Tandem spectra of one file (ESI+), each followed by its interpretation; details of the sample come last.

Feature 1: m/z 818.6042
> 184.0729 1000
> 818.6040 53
Ion formula probably C48H85NO7P+. (p = 0.64).
Fragment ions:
  m/z 184.0729 C5H15NO4P+
  m/z 818.6040 C48H85NO7P+ precursor

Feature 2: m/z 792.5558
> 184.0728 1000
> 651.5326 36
Ion formula probably C45H79NO8P+.
Fragment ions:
  m/z 184.0728 C5H15NO4P+

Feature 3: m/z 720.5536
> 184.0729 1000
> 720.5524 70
The ion is C39H79NO8P+. Class: Glycerophospholipids. (p = 0.99).
Fragment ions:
  m/z 184.0729 C5H15NO4P+
  m/z 720.5524 C39H79NO8P+ precursor

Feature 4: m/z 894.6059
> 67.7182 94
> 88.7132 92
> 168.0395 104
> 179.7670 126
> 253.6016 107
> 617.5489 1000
Ion C46H89NO13P+, likely [M+NH4]+ of C46H85O13P; structure open. This scan alone may not settle the call. (p = 0.75).
Fragment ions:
  m/z 617.5489 C40H73O4+

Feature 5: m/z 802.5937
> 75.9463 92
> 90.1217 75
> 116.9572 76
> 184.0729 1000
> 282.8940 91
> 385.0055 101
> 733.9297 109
Probably PC 36:2;O, C44H84NO9P, as [M+H]+. (p = 0.80).
Fragment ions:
  m/z 184.0729 C5H15NO4P+

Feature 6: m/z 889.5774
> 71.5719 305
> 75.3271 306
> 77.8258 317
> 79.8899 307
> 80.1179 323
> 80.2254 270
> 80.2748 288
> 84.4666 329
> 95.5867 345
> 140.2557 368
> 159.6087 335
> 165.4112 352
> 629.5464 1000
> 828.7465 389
A weak lead: PI 38:3, C47H85O13P, [M+H]+. Some main peaks are unassigned, so the spectrum may be mixed.

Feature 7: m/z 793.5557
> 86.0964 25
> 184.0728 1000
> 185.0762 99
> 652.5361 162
Ion formula probably C45H79NO8P+. Class: Glycerophospholipids. The selected precursor is its M+1 isotope peak. (p = 0.83).

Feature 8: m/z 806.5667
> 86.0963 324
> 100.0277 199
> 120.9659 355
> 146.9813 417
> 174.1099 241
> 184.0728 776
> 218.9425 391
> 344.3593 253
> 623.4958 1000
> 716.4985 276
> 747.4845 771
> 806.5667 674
Probably PC 36:3, C44H82NO8P, as [M+Na]+. (p = 0.80).
Fragment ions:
  m/z 86.0963 C5H12N+
  m/z 146.9813 C2H5NaO4P+
  m/z 806.5667 C44H82NNaO8P+ precursor

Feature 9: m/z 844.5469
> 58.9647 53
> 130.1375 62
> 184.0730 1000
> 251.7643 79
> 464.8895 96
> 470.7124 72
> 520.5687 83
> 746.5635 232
Probably PC 40:9;O, C48H78NO9P, as [M+H]+. (p = 0.76).
Fragment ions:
  m/z 184.0730 C5H15NO4P+

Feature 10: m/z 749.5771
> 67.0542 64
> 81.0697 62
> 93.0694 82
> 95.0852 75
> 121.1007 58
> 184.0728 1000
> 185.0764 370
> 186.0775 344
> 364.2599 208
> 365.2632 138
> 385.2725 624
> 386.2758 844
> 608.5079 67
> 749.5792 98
Candidate ion formulas, none certain: C40H82N2O8P+ (97% of fragment height). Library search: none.

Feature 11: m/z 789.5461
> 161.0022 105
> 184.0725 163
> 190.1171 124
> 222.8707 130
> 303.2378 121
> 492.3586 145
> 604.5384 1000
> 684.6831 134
[M+H]+ of PS 36:2, C42H78NO10P. The selected precursor is its M+1 isotope peak. (p = 0.91).

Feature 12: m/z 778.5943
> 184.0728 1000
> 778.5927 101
Ion formula probably C42H85NO9P+. (p = 0.86).
Fragment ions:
  m/z 184.0728 C5H15NO4P+
  m/z 778.5927 C42H85NO9P+ precursor

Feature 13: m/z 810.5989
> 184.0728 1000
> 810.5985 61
Ion C46H85NO8P+, likely [M+H]+ of C46H84NO8P; structure open. This scan alone may not settle the call. (p = 0.77).
Fragment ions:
  m/z 184.0728 C5H15NO4P+
  m/z 810.5985 C46H85NO8P+ precursor

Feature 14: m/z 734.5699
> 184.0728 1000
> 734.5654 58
Ion formula probably C40H81NO8P+. Another ion of the same compound would help confirm this. (p = 0.74).
Fragment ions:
  m/z 184.0728 C5H15NO4P+
  m/z 734.5654 C40H81NO8P+ precursor

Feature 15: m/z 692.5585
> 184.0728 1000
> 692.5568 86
Probably PC O-30:0, C38H78NO7P, as [M+H]+. This scan alone may not settle the call. (p = 0.75).
Fragment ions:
  m/z 184.0728 C5H15NO4P+
  m/z 692.5568 C38H79NO7P+ precursor

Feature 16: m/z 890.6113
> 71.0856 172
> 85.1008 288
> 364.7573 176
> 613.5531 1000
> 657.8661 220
No confident formula. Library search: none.

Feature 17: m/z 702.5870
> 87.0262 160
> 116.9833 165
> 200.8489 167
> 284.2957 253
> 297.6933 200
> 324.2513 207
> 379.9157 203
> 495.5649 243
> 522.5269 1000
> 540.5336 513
The ion is C40H80NO8+.

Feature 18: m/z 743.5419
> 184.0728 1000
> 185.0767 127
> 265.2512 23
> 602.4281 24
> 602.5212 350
The ion is C41H77NO8P+. The selected precursor is its M+1 isotope peak. (p = 0.96).

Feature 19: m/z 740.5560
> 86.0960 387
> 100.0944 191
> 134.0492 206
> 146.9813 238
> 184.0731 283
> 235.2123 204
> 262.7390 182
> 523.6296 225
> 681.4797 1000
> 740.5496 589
Probably PC O-32:1, C40H80NO7P, as [M+Na]+. (p = 0.80).
Fragment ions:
  m/z 86.0960 C5H12N+
  m/z 146.9813 C2H5NaO4P+
  m/z 681.4797 C37H71NaO7P+ (C3H9N lost)
  m/z 740.5496 C40H80NNaO7P+ precursor

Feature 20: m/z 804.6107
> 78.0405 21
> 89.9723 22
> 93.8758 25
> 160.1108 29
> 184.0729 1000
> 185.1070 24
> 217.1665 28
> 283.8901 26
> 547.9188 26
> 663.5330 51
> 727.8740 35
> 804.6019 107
Ion formula probably C44H87NO9P+. Class: Glycerophospholipids. (p = 0.71).
Fragment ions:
  m/z 184.0729 C5H15NO4P+
  m/z 663.5330 C37H76O7P+
  m/z 804.6019 C44H87NO9P+ precursor

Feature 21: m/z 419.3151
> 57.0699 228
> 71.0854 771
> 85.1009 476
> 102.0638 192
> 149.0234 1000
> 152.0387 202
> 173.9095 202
Candidate ion formulas, none certain: C26H43O4+ (70% of fragment height). Top candidate: [M+H]+ of C26H42O4. Under C26H43O4+: peaks explained: 149.0234 C8H5O3+, 85.1009 C6H13+, 71.0854 C5H11+, 57.0699 C4H9+. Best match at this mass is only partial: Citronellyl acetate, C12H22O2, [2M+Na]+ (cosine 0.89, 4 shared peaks).

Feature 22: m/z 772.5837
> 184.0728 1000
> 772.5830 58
Ion formula probably C43H83NO8P+. Another ion of the same compound would help confirm this. (p = 0.52).
Fragment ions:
  m/z 184.0728 C5H15NO4P+
  m/z 772.5830 C43H83NO8P+ precursor

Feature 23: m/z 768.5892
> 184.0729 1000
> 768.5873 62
Ion C44H83NO7P+, likely [M+H]+ of C44H82NO7P; structure open. Class: Glycerophospholipids. (p = 0.82).
Fragment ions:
  m/z 184.0729 C5H15NO4P+
  m/z 768.5873 C44H83NO7P+ precursor

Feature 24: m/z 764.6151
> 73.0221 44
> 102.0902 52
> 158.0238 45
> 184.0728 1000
A weak lead: PC O-34:0;O, C42H86NO8P, [M+H]+. (p = 0.53).
Fragment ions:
  m/z 102.0902 C5H12NO+
  m/z 184.0728 C5H15NO4P+

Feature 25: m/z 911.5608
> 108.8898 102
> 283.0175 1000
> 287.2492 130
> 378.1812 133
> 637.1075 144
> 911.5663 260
Probably PI 38:3, C47H85O13P, as [M+Na]+. (p = 0.81).
Fragment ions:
  m/z 283.0175 C6H13NaO9P+
  m/z 378.1812 C24H26O4+•
  m/z 911.5663 C47H85NaO13P+ precursor

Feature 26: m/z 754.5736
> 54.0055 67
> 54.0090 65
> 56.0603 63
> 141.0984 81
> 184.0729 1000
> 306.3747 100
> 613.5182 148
Ion formula probably C43H81NO7P+. (p = 0.81).
Fragment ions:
  m/z 184.0729 C5H15NO4P+
  m/z 613.5182 C40H69O4+

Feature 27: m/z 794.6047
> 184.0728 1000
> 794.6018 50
Probably PC O-38:5, C46H84NO7P, as [M+H]+. (p = 0.88).
Fragment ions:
  m/z 184.0728 C5H15NO4P+
  m/z 794.6018 C46H85NO7P+ precursor

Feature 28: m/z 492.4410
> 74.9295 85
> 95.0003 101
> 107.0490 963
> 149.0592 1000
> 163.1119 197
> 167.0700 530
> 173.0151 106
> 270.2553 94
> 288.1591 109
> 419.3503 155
[M+NH4]+ of C31H54O3; a weak lead is octadecyl 3-(3-tert-butyl-4-hydroxyphenyl)propanoate, CCCCCCCCCCCCCCCCCCOC(=O)CCc1ccc(O)c(C(C)(C)C)c1 or something close to it. Class: Fatty Acyls. (p = 0.69).
Candidates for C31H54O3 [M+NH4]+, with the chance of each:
  octadecyl 3-(3-tert-butyl-4-hydroxyphenyl)propanoate, CCCCCCCCCCCCCCCCCCOC(=O)CCc1ccc(O)c(C(C)(C)C)c1 (0.69)
  tetradecyl 3-(3,5-ditert-butyl-4-hydroxyphenyl)propanoate, CCCCCCCCCCCCCCOC(=O)CCc1cc(C(C)(C)C)c(O)c(C(C)(C)C)c1 (0.04)
  none of these (0.27)
Fragment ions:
  m/z 107.0490 C7H7O+
  m/z 149.0592 C9H9O2+
  m/z 163.1119 C11H15O+
  m/z 167.0700 C9H11O3+
  m/z 419.3503 C27H47O3+ (C4H11N lost)

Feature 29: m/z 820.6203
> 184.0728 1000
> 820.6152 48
Ion C48H87NO7P+, likely [M+H]+ of C48H86NO7P; structure open. (p = 0.88).
Fragment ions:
  m/z 184.0728 C5H15NO4P+
  m/z 820.6152 C48H87NO7P+ precursor

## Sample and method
Source: Homo sapiens
Mass spectrometer: Thermo Q Exactive Orbitrap
Study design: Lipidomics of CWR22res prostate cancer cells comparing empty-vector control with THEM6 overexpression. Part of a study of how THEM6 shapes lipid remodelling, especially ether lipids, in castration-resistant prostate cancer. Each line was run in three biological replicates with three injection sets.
Run details: extract: butanol-methanol 1:1; strain: CWR22res; material: prostate cancer cells; genotype: THEM6 overexpression; condition: CWR22res_T6_OE
Dataset: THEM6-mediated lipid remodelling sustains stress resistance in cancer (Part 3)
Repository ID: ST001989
